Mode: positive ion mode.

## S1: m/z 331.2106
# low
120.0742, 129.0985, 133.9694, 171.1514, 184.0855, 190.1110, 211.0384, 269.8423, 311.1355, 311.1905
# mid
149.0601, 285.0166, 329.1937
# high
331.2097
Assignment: Unknown. RT 4.6 min.

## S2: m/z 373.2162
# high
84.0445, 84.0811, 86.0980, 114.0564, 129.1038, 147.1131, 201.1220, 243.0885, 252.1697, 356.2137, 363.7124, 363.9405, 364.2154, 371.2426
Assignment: Fragments with one fitting formula: 147.1131 C6H15N2O2+, 84.0811 C5H10N+, 84.0445 C4H6NO+. Often a marker: 84.0811 (lysine or pipecolate immonium), 84.0445 (glutamate or glutamine fragment); isomers are possible. RT 3.5 min.

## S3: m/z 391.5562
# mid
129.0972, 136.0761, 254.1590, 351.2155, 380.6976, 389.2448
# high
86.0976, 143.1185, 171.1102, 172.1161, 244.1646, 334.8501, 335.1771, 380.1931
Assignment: Fragments with one fitting formula: 143.1185 C7H15N2O+, 136.0761 C8H10NO+. Often a marker: 136.0761 (tyrosine immonium); isomers are possible. RT 3.5 min.

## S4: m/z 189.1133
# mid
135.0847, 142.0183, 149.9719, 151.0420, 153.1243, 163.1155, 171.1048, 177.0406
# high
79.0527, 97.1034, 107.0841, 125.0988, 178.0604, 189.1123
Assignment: Ion C9H17O4+, likely [M+H]+ of C9H16O4; structure open. RT 4.3 min.

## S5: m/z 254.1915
# low
121.0863, 162.1321, 194.0957, 195.1048, 197.1189, 208.1098, 209.1195, 210.1275 [C15H16N+ (C3H8 lost)], 211.1314, 226.1112, 226.1576
# mid
224.1443 [C16H18N+ (C2H6 lost)], 225.1482
# high
254.1916 [precursor]
Assignment: Tentative composition C18H24N+. Estimated probability 0.80. RT 5.2 min.

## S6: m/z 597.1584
# mid
245.1844, 250.0914, 269.0994, 280.0753, 318.9759, 330.0266, 348.0699, 541.4873
# high
97.0285 [C5H5O2+], 136.0615, 268.1067, 330.0609, 462.1022, 597.1572 [precursor]
Assignment: [M+H]+ of C20H25N10O10P; a weak lead is Nc1ncnc2c1ncn2C1OC(COP(=O)(O)OC2C(CO)OC(n3cnc4c(N)ncnc43)C2O)C(O)C1O or something close to it. Estimated probability 0.50. RT 2.4 min.
Structure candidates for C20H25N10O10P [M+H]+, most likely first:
Nc1ncnc2c1ncn2C1OC(COP(=O)(O)OC2C(CO)OC(n3cnc4c(N)ncnc43)C2O)C(O)C1O 0.23
Nc1ncnc2c1ncn2C1OC(COP(=O)(O)OC2C(O)C(CO)OC2n2cnc3c(N)ncnc32)C(O)C1O 0.22
Nc1ncnc2c1ncn2C1OC(COP(=O)(O)OCC2OC(n3cnc4c(N)ncnc43)C(O)C2O)C(O)C1O 0.05
Nc1ncnc2c1ncn2C1OC(CO)C(OP(=O)(O)OC2C(CO)OC(n3cnc4c(N)ncnc43)C2O)C1O 0.05
Nc1nc2c(ncn2C2OC(CO)C(O)C2OP(=O)(O)OCC2OC(n3cnc4c(N)ncnc43)CC2O)c(=O)[nH]1 0.04
not listed 0.41

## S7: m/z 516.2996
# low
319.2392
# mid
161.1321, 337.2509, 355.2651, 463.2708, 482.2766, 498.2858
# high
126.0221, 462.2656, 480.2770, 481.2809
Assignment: Ion formula C26H46NO7S+; adduct and structure open. A better scan would help confirm this. RT 5.1 min.

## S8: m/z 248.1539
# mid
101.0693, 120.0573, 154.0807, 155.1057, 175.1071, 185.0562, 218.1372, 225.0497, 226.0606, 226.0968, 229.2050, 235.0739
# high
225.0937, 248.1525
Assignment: Unknown. RT 3.5 min.

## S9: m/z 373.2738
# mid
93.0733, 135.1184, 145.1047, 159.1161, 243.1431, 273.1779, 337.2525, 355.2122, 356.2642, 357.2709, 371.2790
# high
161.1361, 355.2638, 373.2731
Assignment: Ion formula C24H37O3+; adduct and structure open. RT 5.8 min.

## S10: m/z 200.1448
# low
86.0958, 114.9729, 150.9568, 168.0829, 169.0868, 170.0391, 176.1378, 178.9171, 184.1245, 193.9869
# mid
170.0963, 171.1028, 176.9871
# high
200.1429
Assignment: Tentative composition C14H18N+. A better scan would help confirm this. RT 4.3 min.

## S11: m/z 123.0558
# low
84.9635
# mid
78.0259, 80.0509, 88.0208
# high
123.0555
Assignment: Tentative composition C6H7N2O+. RT 2.5 min.

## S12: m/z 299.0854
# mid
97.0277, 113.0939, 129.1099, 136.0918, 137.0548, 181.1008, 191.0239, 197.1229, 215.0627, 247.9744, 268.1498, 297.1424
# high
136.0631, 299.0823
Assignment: Ranked ion formulas (unconfirmed): C16H15N2O2S+ 0.09. RT 2.4 min.

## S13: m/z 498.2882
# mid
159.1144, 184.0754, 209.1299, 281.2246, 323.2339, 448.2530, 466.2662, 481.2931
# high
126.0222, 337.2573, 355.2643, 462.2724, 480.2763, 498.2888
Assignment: Ion C26H44NO6S+, likely [M+H]+ of C26H43NO6S; structure open. RT 5.1 min.

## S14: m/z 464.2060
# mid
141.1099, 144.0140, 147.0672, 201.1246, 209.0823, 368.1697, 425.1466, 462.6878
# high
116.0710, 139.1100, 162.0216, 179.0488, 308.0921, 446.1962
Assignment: Precursor loses H2O to 446.1962. Fragments with one fitting formula: 147.0672 C7H7N4+, 116.0710 C5H10NO2+. RT 3.9 min.

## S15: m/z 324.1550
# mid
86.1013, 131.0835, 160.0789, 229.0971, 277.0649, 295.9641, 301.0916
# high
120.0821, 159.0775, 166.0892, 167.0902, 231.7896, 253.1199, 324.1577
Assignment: Fragments with one fitting formula: 159.0775 C6H11N2O3+. RT 2.7 min.

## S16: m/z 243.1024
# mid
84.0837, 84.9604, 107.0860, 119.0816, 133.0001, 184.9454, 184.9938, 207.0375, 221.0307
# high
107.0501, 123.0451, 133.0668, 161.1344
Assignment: Fragments with one fitting formula: 123.0451 C7H7O2+, 119.0816 C4H11N2O2+, 107.0860 C8H11+, 107.0501 C7H7O+. RT 5.4 min.

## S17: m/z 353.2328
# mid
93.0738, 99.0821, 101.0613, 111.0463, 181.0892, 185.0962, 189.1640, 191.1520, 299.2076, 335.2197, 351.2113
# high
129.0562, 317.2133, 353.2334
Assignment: Ion formula C20H33O5+; adduct and structure open. A better scan would help confirm this. RT 5.2 min.

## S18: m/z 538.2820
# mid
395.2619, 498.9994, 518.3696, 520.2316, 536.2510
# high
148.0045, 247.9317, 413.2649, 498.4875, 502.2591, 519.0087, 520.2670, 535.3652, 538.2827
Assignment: Ion formula C26H45NNaO7S+; adduct and structure open. RT 5.1 min.

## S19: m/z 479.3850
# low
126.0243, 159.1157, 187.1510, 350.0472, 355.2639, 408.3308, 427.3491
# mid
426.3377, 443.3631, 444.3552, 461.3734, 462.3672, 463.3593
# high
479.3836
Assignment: Tentative composition C28H51N2O4+. RT 5.0 min.

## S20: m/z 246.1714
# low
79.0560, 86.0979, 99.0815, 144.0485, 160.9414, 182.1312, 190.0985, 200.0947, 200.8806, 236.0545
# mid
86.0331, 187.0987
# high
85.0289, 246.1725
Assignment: Precursor loses C3H9N to 187.0987. Fragments with one fitting formula: 99.0815 C6H11O+, 85.0289 C4H5O2+. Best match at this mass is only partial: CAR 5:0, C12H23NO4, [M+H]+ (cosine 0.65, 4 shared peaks). RT 2.9 min.

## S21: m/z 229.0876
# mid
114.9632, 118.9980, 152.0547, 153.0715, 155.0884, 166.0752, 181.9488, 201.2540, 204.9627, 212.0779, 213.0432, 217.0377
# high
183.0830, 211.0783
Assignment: Ion formula C14H13O3+; adduct and structure open. A better scan would help confirm this. RT 5.4 min.

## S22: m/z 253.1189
# mid
120.0503, 130.0495 [C5H8NO3+], 145.0839, 194.9525, 203.0247, 207.1150, 213.9258, 229.9955, 235.1033, 236.1019, 237.0128
# high
120.0811 [C8H10N+], 166.0869 [C9H12NO2+ (C3H5NO2 lost)], 253.1194 [precursor]
Assignment: Ion C12H17N2O4+, likely [M+H]+ of C12H16N2O4; structure open. Estimated probability 0.85. RT 2.0 min.
Structure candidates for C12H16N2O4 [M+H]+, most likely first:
Ser-phe, NC(CO)C(=O)NC(Cc1ccccc1)C(=O)O 0.23
not listed 0.77

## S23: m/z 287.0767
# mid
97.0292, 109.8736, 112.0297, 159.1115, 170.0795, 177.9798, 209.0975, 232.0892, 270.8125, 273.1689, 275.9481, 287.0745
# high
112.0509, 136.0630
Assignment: Fragments with one fitting formula: 112.0509 C4H6N3O+, 97.0292 C5H5O2+. RT 2.2 min.

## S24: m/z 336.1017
# mid
120.0809 [C8H10N+], 130.0514 [C5H8NO3+], 136.0769 [C8H10NO+], 143.0286 [C5H7N2OS+], 173.0287, 174.0782, 200.0865 [C8H14N3OS+], 203.0463 [C10H7N2O3+], 206.1160, 316.1671
# high
148.0771 [C9H10NO+], 189.0329, 190.0346, 336.1045 [precursor]
Assignment: Ion C15H18N3O4S+, likely [M+H]+ of C15H17N3O4S; structure open. A better scan would help confirm this. Estimated probability 0.90. RT 3.0 min.
Structure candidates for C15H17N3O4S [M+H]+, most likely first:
O=C(O)CNC(=O)C1CSC(Cc2c[nH]c3ccc(O)cc23)N1 (in silico) 0.20
not listed 0.80

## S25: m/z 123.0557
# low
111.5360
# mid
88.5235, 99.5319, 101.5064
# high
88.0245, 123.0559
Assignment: Tentative composition C6H7N2O+. A better scan would help confirm this. RT 3.6 min.

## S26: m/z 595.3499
# mid
86.0957, 136.9335, 166.0872 [C9H12NO2+], 345.1296, 462.2617 [C24H36N3O6+], 517.4111, 554.2490, 592.3215, 592.4656, 593.3434
# high
345.1827 [C19H25N2O4+], 470.2658 [C26H36N3O5+], 471.2763 [C28H39O6+], 595.3503
Assignment: Ion C33H47N4O6+, likely [M+H]+ of C33H46N4O6; structure open. Estimated probability 0.79. RT 5.2 min.

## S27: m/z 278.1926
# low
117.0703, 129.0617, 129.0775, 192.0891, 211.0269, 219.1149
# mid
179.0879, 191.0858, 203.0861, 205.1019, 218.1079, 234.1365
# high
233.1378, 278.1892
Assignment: Fragments with one fitting formula: 117.0703 C9H9+. RT 5.6 min.

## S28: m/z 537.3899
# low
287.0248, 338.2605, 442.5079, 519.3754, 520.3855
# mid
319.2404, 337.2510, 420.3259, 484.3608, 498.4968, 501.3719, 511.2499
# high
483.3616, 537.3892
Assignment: Ion C30H53N2O6+, likely [M+H]+ of C30H52N2O6; structure open. RT 5.5 min.

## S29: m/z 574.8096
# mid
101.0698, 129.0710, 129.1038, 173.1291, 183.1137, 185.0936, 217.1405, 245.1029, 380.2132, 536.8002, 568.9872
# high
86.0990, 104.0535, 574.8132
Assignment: Fragments with one fitting formula: 173.1291 C8H17N2O2+, 129.0710 C10H9+. RT 3.9 min.

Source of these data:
Organism or sample type: Mus musculus
Acquired on: Bruker impact HD (Q-TOF)
Time: embryonic day 17.5
Material: colon
Title: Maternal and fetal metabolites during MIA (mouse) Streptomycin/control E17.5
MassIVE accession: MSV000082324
